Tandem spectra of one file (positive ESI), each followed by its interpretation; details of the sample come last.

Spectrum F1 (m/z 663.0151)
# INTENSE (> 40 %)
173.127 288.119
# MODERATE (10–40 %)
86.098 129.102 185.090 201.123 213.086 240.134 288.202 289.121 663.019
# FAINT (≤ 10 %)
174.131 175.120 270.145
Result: Low-mass fragments fit 86.098 C5H12N+. Commonly read as 86.098 (leucine or isoleucine immonium), though other structures fit. No formula scored well. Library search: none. Retention time: 3.5 min.

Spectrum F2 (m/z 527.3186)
# INTENSE (> 40 %)
211.130 381.262 527.320 [C26H48NaO9+ precursor]
# MODERATE (10–40 %)
357.188 382.266
# FAINT (≤ 10 %)
187.057 [C6H12NaO5+] 212.132 358.195
Result: [M+Na]+ of C26H48O9; probably Rha-C10-C10, CCCCCCCC(CC(=O)O)OC(=O)CC(CCCCCCC)OC1OC(C)C(O)C(O)C1O or a near isomer. Retention time: 7.5 min.
Chance of each structure for C26H48O9 [M+Na]+: Rha-C10-C10, CCCCCCCC(CC(=O)O)OC(=O)CC(CCCCCCC)OC1OC(C)C(O)C(O)C1O, p=81%; other, p=19%

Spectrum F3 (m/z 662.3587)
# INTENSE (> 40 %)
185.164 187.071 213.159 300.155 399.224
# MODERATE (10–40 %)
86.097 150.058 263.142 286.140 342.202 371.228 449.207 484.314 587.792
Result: Low-mass fragments fit 86.097 C5H12N+. Commonly read as 86.097 (leucine or isoleucine immonium), though other structures fit. No formula scored well. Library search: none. Retention time: 3.9 min.

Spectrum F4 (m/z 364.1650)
# INTENSE (> 40 %)
144.080 [C10H10N+]
# MODERATE (10–40 %)
121.028 [C7H5O2+] 145.083
# FAINT (≤ 10 %)
122.030 143.072 161.107 176.068 [C10H10NO2+] 187.086 [C11H11N2O+] 221.092 244.142 364.161 [C21H22N3O3+ precursor]
Result: Likely formula C21H21N3O3 ([M+H]+, ion C21H22N3O3+). Retention time: 6.3 min.

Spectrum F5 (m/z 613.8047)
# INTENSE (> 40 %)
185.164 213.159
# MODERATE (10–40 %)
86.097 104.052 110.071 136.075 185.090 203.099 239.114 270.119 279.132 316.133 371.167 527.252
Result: Low-mass fragments fit 86.097 C5H12N+. Commonly read as 86.097 (leucine or isoleucine immonium), though other structures fit. No formula scored well. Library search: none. Retention time: 3.3 min.

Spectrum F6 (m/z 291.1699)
# INTENSE (> 40 %)
121.028 [C7H5O2+]
# MODERATE (10–40 %)
176.068 291.172 [C16H23N2O3+ precursor]
# FAINT (≤ 10 %)
114.125 154.121 [C9H16NO+] 171.147 177.075
Result: Likely formula C16H22N2O3 ([M+H]+, ion C16H23N2O3+). Retention time: 6.6 min.

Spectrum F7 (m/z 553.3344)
# INTENSE (> 40 %)
553.335 [C28H50NaO9+ precursor]
# MODERATE (10–40 %)
237.144 [C12H22NaO3+] 383.203 407.276
# FAINT (≤ 10 %)
169.047 187.056 [C6H12NaO5+] 238.147 279.155 384.206 385.207 408.280 409.283
Result: Likely formula C28H50O9 ([M+Na]+, ion C28H50NaO9+). Retention time: 7.9 min.
Chance of each structure for C28H50O9 [M+Na]+: CCCCCCC=CCC(CC(=O)OC(CCCCCCC)CC(=O)O)OC1OC(C)C(O)C(O)C1O, p=30%; CCCCC=CCC(CC(=O)OC(CCCCCCCCC)CC(=O)O)OC1OC(C)C(O)C(O)C1O, p=6%; other, p=64%

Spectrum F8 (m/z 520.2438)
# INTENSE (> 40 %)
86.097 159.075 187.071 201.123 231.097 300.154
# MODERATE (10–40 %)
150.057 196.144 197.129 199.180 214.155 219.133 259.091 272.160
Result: Low-mass fragments fit 86.097 C5H12N+. Commonly read as 86.097 (leucine or isoleucine immonium), though other structures fit. Tentative formulas, best first: C29H34N3O6+ 0.18. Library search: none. Retention time: 3.2 min.

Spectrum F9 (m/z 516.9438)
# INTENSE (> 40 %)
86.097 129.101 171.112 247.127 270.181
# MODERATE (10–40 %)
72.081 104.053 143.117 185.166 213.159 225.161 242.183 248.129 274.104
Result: Low-mass fragments fit 86.097 C5H12N+, 72.081 C4H10N+. Commonly read as 86.097 (leucine or isoleucine immonium), though other structures fit. No formula scored well. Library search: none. Retention time: 3.6 min.

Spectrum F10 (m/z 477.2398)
# INTENSE (> 40 %)
150.057 [C5H12NO2S+] 187.106 [C8H15N2O3+] 201.123 [C9H17N2O3+] 215.103 [C9H15N2O4+]
# MODERATE (10–40 %)
72.082 [C4H10N+] 86.097 [C5H12N+] 169.097 [C8H13N2O2+] 202.126 229.118 [C10H17N2O4+] 263.143
# FAINT (≤ 10 %)
104.052 [C4H10NS+] 133.033 183.112 [C9H15N2O2+] 328.188
Result: Best ion formula, uncertain: C20H37N4O7S+. This scan alone may not settle the call. Retention time: 3.6 min.

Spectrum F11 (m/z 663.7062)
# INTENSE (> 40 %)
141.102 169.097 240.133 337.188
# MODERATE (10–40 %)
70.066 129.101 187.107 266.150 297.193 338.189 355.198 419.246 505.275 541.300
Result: Low-mass fragments fit 70.066 C4H8N+. No formula scored well. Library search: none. Retention time: 3.2 min.

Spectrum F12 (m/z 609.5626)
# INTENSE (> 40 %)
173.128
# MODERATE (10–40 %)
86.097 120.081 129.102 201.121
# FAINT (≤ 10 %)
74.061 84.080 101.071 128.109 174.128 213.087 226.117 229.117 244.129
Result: Low-mass fragments fit 120.081 C8H10N+, 101.071 C4H9N2O+, 86.097 C5H12N+, 84.080 C5H10N+, 74.061 C3H8NO+. No formula scored well. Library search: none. Retention time: 3.9 min.

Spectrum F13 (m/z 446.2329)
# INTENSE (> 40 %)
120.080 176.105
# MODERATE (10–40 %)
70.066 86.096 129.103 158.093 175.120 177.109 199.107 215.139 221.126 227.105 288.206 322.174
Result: Low-mass fragments fit 129.103 C6H13N2O+, 120.080 C8H10N+, 86.096 C5H12N+, 70.066 C4H8N+. Commonly read as 120.080 (phenylalanine immonium), though other structures fit. No formula scored well. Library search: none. Retention time: 3.4 min.

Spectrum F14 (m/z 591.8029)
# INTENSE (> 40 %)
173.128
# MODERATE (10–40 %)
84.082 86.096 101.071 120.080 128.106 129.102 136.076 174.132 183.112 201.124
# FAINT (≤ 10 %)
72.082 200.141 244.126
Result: Low-mass fragments fit 101.071 C4H9N2O+, 86.096 C5H12N+. Commonly read as 86.096 (leucine or isoleucine immonium), though other structures fit. No formula scored well. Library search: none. Retention time: 3.9 min.

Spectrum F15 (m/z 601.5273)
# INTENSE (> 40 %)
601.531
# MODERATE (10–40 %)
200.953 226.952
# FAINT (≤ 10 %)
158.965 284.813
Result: Reads as inorganic or metal-containing ion. Retention time: 10.5 min.

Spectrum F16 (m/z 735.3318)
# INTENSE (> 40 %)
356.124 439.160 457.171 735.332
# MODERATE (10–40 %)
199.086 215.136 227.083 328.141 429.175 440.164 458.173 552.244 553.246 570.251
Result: Tentative formulas, best first: C36H51N2O14+ 0.23. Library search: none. Retention time: 4.3 min.

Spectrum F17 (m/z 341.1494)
# INTENSE (> 40 %)
121.028 [C7H5O2+] 121.064 [C8H9O+]
# MODERATE (10–40 %)
164.105 [C10H14NO+] 176.070 [C10H10NO2+] 221.127 [C12H17N2O2+] 341.149 [C19H21N2O4+ precursor]
# FAINT (≤ 10 %)
93.070 103.054 122.032 122.068 138.089 148.071 164.069 178.047
Result: Likely formula C19H20N2O4 ([M+H]+, ion C19H21N2O4+). Retention time: 5.6 min.

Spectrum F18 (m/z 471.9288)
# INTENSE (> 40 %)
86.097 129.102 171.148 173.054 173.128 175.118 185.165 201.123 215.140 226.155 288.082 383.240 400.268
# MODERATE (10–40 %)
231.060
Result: Low-mass fragments fit 86.097 C5H12N+. Commonly read as 86.097 (leucine or isoleucine immonium), though other structures fit. No formula scored well. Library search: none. Retention time: 3.3 min.

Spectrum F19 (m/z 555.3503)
# INTENSE (> 40 %)
555.351 [C28H52NaO9+ precursor]
# MODERATE (10–40 %)
239.160 [C12H24NaO3+] 385.220 409.291 [C22H42NaO5+]
# FAINT (≤ 10 %)
95.086 [C7H11+] 109.102 [C8H13+] 133.101 [C10H13+] 169.046 [C6H10NaO4+] 240.161 279.231 323.193 386.223 410.294 539.447
Result: [M+Na]+ of C28H52O9; a weak lead is CCCCCCCCCC(CC(=O)OC(CCCCCCC)CC(=O)O)OC1OC(C)C(O)C(O)C1O or something close to it. Retention time: 8.2 min.
Chance of each structure for C28H52O9 [M+Na]+: CCCCCCCCCC(CC(=O)OC(CCCCCCC)CC(=O)O)OC1OC(C)C(O)C(O)C1O, p=34%; CCCCCCCCCC(CC(=O)O)OC(=O)CC(CCCCCCC)OC1OC(C)C(O)C(O)C1O, p=8%; other, p=58%

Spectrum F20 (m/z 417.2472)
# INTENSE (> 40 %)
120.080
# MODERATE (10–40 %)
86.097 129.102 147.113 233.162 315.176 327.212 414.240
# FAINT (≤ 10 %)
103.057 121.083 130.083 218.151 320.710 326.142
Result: Low-mass fragments fit 120.080 C8H10N+, 86.097 C5H12N+. Commonly read as 120.080 (phenylalanine immonium), 86.097 (leucine or isoleucine immonium), though other structures fit. No formula scored well. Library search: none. Retention time: 4.0 min.

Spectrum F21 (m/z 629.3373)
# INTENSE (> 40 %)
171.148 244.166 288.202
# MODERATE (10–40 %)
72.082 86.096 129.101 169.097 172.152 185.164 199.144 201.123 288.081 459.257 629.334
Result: Low-mass fragments fit 86.096 C5H12N+, 72.082 C4H10N+. Commonly read as 86.096 (leucine or isoleucine immonium), though other structures fit. No formula scored well. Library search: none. Retention time: 3.4 min.

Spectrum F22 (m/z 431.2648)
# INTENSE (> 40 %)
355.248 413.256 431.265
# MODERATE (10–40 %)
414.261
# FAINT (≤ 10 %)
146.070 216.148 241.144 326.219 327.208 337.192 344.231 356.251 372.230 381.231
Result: Tentative formulas, best first: C23H35N4O4+ 0.36. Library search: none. Retention time: 7.1 min.

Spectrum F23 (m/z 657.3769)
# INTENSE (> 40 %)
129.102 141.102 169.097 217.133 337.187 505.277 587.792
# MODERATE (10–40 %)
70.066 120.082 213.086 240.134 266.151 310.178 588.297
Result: Low-mass fragments fit 70.066 C4H8N+. Commonly read as 70.066 (proline immonium), though other structures fit. No formula scored well. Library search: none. Retention time: 3.6 min.

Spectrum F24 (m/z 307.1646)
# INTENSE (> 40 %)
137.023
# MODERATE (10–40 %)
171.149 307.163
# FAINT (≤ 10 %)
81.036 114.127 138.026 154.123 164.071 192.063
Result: Tentative formulas, best first: C16H23N2O4+ 0.71. Top candidate: [M+H]+ of C16H22N2O4. If C16H23N2O4+: peaks explained: 192.063 C10H10NO3+, 171.149 C9H19N2O+, 137.023 C7H5O3+, 114.127 C7H16N+. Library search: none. Retention time: 5.8 min.

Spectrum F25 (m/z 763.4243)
# INTENSE (> 40 %)
120.080 [C8H10N+] 233.164 [C14H21N2O+] 259.092 261.158 [C15H21N2O2+] 372.175 390.202 519.245 [C25H35N4O8+]
# MODERATE (10–40 %)
243.134 245.186 [C12H25N2O3+] 491.251 520.246 604.334 632.329 763.427 [C37H59N6O11+ precursor]
Result: Likely formula C37H58N6O11 ([M+H]+, ion C37H59N6O11+). Retention time: 4.6 min.

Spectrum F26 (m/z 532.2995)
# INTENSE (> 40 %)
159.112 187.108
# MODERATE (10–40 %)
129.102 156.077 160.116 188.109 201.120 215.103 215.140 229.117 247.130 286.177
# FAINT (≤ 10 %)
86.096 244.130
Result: Low-mass fragments fit 86.096 C5H12N+. No formula scored well. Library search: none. Retention time: 3.7 min.

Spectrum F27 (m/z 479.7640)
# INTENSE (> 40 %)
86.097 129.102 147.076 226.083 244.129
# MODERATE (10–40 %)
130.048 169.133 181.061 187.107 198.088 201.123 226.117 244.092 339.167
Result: Low-mass fragments fit 86.097 C5H12N+. Commonly read as 86.097 (leucine or isoleucine immonium), though other structures fit. No formula scored well. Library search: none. Retention time: 3.5 min.

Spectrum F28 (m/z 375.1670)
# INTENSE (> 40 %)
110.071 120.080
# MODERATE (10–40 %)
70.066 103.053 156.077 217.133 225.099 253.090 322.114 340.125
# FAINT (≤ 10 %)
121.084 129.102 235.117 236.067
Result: Low-mass fragments fit 70.066 C4H8N+. Tentative formulas, best first: C18H23N4O5+ 0.09. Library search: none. Retention time: 3.8 min.

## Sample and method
Source given for the study: food metagenome
Mass spectrometer: maXis
Material: food and beverage
Method: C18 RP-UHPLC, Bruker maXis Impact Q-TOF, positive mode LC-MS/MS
Extract: ethanol
Dataset: Global Foodomics dataset 3500
